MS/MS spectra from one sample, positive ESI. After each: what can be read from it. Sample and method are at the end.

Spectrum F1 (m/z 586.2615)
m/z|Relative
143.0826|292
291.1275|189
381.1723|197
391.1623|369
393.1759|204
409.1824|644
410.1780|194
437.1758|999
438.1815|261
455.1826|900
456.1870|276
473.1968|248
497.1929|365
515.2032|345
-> Best ion formula, uncertain: C31H40NO10+. Eluted at 516 s.

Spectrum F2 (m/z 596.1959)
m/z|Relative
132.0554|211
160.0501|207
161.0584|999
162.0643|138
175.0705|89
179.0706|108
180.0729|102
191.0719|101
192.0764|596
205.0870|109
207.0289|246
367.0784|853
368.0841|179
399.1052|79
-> C27H34NO14+; most likely C27H30O14 as [M+NH4]+. No structure assigned. This scan alone may not settle the call. Eluted at 504 s.

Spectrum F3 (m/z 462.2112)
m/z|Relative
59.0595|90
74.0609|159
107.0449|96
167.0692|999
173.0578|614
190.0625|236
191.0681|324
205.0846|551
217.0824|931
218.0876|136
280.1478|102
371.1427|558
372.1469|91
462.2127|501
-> Best ion formula, uncertain: C24H32NO8+. Eluted at 501 s.

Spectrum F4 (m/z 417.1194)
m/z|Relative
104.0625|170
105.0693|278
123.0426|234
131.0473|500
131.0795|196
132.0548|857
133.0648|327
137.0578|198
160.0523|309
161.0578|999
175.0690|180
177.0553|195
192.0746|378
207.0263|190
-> Tentatively Cleomiscosin C, COc1cc(C2Oc3c(OC)cc4ccc(=O)oc4c3OC2CO)cc(OC)c1O or a related isomer (C21H20O9, [M+H]+). Eluted at 513 s.
Chance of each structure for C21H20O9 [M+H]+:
  Cleomiscosin C, COc1cc(C2Oc3c(OC)cc4ccc(=O)oc4c3OC2CO)cc(OC)c1O (24%)
  Clemiscosin D, COc1cc(C2Oc3c(c(OC)cc4ccc(=O)oc34)OC2CO)cc(OC)c1O (20%)
  COc1cc2ccc(=O)oc2c2c1OC(CO)C(c1ccc(O)c(OC)c1OC)O2 (3%)
  other (53%)

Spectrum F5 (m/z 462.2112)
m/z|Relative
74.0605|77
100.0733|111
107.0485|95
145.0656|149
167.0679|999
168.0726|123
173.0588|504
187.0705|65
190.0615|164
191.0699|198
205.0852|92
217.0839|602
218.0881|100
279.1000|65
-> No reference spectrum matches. No formula scored well. Fragments with one fitting formula: 74.0605 C3H8NO+. Eluted at 509 s.

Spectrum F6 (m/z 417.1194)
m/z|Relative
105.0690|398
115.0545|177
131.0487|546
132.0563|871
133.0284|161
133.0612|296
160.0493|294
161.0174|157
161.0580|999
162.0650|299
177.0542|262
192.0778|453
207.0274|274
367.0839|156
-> Tentatively Cleomiscosin C, COc1cc(C2Oc3c(OC)cc4ccc(=O)oc4c3OC2CO)cc(OC)c1O or a related isomer (C21H20O9, [M+H]+). Eluted at 503 s.
Chance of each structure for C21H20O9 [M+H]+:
  Cleomiscosin C, COc1cc(C2Oc3c(OC)cc4ccc(=O)oc4c3OC2CO)cc(OC)c1O (24%)
  Clemiscosin D, COc1cc(C2Oc3c(c(OC)cc4ccc(=O)oc34)OC2CO)cc(OC)c1O (20%)
  COc1cc2ccc(=O)oc2c2c1OC(CO)C(c1ccc(O)c(OC)c1OC)O2 (3%)
  other (53%)

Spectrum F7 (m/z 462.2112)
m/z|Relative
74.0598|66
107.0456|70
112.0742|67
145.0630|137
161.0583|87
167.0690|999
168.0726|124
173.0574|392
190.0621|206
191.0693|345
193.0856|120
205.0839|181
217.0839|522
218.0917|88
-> Best ion formula, uncertain: C24H32NO8+. Eluted at 511 s.

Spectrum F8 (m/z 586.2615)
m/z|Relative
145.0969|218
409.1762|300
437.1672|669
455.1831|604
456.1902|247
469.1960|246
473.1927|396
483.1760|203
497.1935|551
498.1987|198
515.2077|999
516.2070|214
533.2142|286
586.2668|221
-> Best ion formula, uncertain: C31H40NO10+. This scan alone may not settle the call. Eluted at 518 s.

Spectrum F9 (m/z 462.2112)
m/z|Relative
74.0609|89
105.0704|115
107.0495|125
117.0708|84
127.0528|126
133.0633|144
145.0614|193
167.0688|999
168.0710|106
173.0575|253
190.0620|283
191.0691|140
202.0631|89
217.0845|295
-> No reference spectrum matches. No formula scored well. Fragments with one fitting formula: 107.0495 C7H7O+, 105.0704 C8H9+, 74.0609 C3H8NO+. Eluted at 509 s.

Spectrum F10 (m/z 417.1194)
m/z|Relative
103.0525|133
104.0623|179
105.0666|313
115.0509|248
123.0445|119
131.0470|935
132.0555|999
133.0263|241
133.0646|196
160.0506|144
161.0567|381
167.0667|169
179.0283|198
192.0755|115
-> Best ion formula, uncertain: C21H21O9+. This scan alone may not settle the call. Much of the strong signal is not assigned to this ion. Eluted at 499 s.

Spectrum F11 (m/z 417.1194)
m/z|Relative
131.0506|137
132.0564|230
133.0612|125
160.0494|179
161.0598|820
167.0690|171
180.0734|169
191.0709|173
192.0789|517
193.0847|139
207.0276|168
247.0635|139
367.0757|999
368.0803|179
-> The ion is C21H21O9+. This scan alone may not settle the call. Eluted at 515 s.

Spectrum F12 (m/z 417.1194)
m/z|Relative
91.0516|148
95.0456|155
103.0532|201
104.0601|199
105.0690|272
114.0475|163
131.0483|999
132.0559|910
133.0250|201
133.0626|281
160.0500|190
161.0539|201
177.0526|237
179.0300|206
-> Tentatively Cleomiscosin C, COc1cc(C2Oc3c(OC)cc4ccc(=O)oc4c3OC2CO)cc(OC)c1O or a related isomer (C21H20O9, [M+H]+). Likely class: Coumarinolignans. This scan alone may not settle the call. Eluted at 503 s.
Chance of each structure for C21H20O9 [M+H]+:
  Cleomiscosin C, COc1cc(C2Oc3c(OC)cc4ccc(=O)oc4c3OC2CO)cc(OC)c1O (39%)
  Clemiscosin D, COc1cc(C2Oc3c(c(OC)cc4ccc(=O)oc34)OC2CO)cc(OC)c1O (18%)
  COc1cc2ccc(=O)oc2c2c1OC(CO)C(c1ccc(O)c(OC)c1OC)O2 (3%)
  other (40%)

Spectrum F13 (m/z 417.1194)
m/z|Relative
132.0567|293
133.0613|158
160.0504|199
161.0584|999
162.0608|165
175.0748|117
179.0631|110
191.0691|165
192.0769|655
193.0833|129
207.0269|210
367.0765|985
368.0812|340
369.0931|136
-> Tentatively Cleomiscosin C, COc1cc(C2Oc3c(OC)cc4ccc(=O)oc4c3OC2CO)cc(OC)c1O or a related isomer (C21H20O9, [M+H]+). This scan alone may not settle the call. Eluted at 513 s.
Chance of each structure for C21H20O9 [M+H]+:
  Cleomiscosin C, COc1cc(C2Oc3c(OC)cc4ccc(=O)oc4c3OC2CO)cc(OC)c1O (39%)
  Clemiscosin D, COc1cc(C2Oc3c(c(OC)cc4ccc(=O)oc34)OC2CO)cc(OC)c1O (18%)
  COc1cc2ccc(=O)oc2c2c1OC(CO)C(c1ccc(O)c(OC)c1OC)O2 (3%)
  other (40%)

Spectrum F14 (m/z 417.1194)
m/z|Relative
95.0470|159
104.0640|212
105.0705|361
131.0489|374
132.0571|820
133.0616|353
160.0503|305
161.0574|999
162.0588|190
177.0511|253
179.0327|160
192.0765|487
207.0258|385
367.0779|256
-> The ion is C21H21O9+. Eluted at 507 s.

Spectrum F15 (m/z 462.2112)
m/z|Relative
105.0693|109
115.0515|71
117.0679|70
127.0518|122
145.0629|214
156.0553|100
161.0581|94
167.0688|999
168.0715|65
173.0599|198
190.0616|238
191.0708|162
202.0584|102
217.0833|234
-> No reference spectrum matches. No formula scored well. Fragments with one fitting formula: 105.0693 C8H9+. Eluted at 502 s.

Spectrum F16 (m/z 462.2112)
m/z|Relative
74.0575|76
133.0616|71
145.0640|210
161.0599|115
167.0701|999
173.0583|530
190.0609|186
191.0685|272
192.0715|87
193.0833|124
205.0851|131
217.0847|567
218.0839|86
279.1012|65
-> Best ion formula, uncertain: C24H32NO8+. Eluted at 506 s.

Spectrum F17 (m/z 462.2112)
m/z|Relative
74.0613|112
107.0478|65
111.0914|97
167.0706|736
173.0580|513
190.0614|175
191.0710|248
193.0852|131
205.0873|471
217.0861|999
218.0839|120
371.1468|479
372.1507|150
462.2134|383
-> Best ion formula, uncertain: C24H32NO8+. Eluted at 510 s.

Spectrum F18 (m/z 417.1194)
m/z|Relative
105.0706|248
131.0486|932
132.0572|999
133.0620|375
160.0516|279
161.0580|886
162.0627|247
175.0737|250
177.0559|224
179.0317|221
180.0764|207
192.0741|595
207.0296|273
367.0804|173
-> Tentatively Cleomiscosin C, COc1cc(C2Oc3c(OC)cc4ccc(=O)oc4c3OC2CO)cc(OC)c1O or a related isomer (C21H20O9, [M+H]+). Eluted at 499 s.
Chance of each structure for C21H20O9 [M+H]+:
  Cleomiscosin C, COc1cc(C2Oc3c(OC)cc4ccc(=O)oc4c3OC2CO)cc(OC)c1O (25%)
  Clemiscosin D, COc1cc(C2Oc3c(c(OC)cc4ccc(=O)oc34)OC2CO)cc(OC)c1O (20%)
  COc1cc2ccc(=O)oc2c2c1OC(CO)C(c1ccc(O)c(OC)c1OC)O2 (3%)
  other (52%)

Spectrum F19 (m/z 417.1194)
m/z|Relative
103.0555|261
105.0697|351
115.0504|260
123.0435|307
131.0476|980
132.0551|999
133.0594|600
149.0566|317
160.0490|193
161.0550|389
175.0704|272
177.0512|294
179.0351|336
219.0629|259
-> The ion is C21H21O9+. This scan alone may not settle the call. Eluted at 516 s.

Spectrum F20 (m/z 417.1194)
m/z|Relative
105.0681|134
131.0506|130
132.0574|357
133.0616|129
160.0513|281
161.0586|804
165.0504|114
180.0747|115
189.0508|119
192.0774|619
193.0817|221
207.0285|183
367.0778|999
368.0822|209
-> Tentatively Cleomiscosin C, COc1cc(C2Oc3c(OC)cc4ccc(=O)oc4c3OC2CO)cc(OC)c1O or a related isomer (C21H20O9, [M+H]+). Likely class: Coumarinolignans. Eluted at 502 s.
Chance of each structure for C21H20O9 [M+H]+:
  Cleomiscosin C, COc1cc(C2Oc3c(OC)cc4ccc(=O)oc4c3OC2CO)cc(OC)c1O (24%)
  Clemiscosin D, COc1cc(C2Oc3c(c(OC)cc4ccc(=O)oc34)OC2CO)cc(OC)c1O (20%)
  COc1cc2ccc(=O)oc2c2c1OC(CO)C(c1ccc(O)c(OC)c1OC)O2 (3%)
  other (53%)

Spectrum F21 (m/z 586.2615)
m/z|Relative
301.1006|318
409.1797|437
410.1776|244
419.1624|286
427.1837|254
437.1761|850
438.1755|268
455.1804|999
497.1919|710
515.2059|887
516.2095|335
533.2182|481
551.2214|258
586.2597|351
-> Best ion formula, uncertain: C31H40NO10+. Eluted at 516 s.

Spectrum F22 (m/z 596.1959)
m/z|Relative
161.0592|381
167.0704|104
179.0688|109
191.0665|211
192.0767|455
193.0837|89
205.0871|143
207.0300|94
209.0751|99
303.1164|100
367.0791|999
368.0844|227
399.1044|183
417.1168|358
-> C27H34NO14+; most likely C27H30O14 as [M+NH4]+. No structure assigned. Eluted at 504 s.

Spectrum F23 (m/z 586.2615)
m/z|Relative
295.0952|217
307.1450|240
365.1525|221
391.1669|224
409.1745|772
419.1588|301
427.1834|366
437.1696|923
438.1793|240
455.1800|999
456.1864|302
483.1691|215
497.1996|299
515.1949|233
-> Best ion formula, uncertain: C31H40NO10+. Eluted at 518 s.

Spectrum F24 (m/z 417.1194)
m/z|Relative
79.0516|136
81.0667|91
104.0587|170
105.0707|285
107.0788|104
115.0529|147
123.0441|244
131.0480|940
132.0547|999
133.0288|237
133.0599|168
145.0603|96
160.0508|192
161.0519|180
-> The ion is C21H21O9+. This scan alone may not settle the call. Eluted at 508 s.

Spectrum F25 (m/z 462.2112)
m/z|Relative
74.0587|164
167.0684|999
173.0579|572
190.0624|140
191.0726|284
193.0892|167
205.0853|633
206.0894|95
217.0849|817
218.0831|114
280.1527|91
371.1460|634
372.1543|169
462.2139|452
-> Best ion formula, uncertain: C24H32NO8+. Eluted at 506 s.

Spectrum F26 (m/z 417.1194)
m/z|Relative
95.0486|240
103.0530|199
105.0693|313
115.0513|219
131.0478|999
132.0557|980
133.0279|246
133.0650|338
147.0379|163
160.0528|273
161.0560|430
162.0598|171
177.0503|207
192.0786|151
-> Tentatively Cleomiscosin C, COc1cc(C2Oc3c(OC)cc4ccc(=O)oc4c3OC2CO)cc(OC)c1O or a related isomer (C21H20O9, [M+H]+). Likely class: Coumarinolignans. This scan alone may not settle the call. Eluted at 514 s.
Chance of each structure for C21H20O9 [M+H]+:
  Cleomiscosin C, COc1cc(C2Oc3c(OC)cc4ccc(=O)oc4c3OC2CO)cc(OC)c1O (39%)
  Clemiscosin D, COc1cc(C2Oc3c(c(OC)cc4ccc(=O)oc34)OC2CO)cc(OC)c1O (18%)
  COc1cc2ccc(=O)oc2c2c1OC(CO)C(c1ccc(O)c(OC)c1OC)O2 (3%)
  other (40%)

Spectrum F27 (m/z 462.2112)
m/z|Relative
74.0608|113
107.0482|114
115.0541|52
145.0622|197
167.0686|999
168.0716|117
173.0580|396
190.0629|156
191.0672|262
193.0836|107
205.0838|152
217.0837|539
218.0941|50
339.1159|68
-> Best ion formula, uncertain: C24H32NO8+. Eluted at 502 s.

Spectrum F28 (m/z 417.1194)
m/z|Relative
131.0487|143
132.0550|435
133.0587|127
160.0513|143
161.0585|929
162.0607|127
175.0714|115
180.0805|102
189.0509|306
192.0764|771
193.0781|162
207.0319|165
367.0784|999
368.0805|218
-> Tentatively Cleomiscosin C, COc1cc(C2Oc3c(OC)cc4ccc(=O)oc4c3OC2CO)cc(OC)c1O or a related isomer (C21H20O9, [M+H]+). Likely class: Coumarinolignans. This scan alone may not settle the call. Eluted at 507 s.
Chance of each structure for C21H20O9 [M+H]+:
  Cleomiscosin C, COc1cc(C2Oc3c(OC)cc4ccc(=O)oc4c3OC2CO)cc(OC)c1O (39%)
  Clemiscosin D, COc1cc(C2Oc3c(c(OC)cc4ccc(=O)oc34)OC2CO)cc(OC)c1O (18%)
  COc1cc2ccc(=O)oc2c2c1OC(CO)C(c1ccc(O)c(OC)c1OC)O2 (3%)
  other (40%)

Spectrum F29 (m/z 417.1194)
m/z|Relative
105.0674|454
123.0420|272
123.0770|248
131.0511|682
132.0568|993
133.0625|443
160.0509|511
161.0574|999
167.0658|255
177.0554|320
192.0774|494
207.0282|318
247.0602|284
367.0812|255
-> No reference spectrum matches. No formula scored well. Eluted at 515 s.

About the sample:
Source: Sarcandra hainanensis
MS platform: 6520B Q-TOF LC/MS
Preparation in this study: Plant extract analysed by UPLC-MS/MS on an Agilent 6520B Q-TOF in positive mode, with separate acquisitions for precursor ranges 200-400, 400-600 and 600-1000.
Sample metadata: material: plant extract
Data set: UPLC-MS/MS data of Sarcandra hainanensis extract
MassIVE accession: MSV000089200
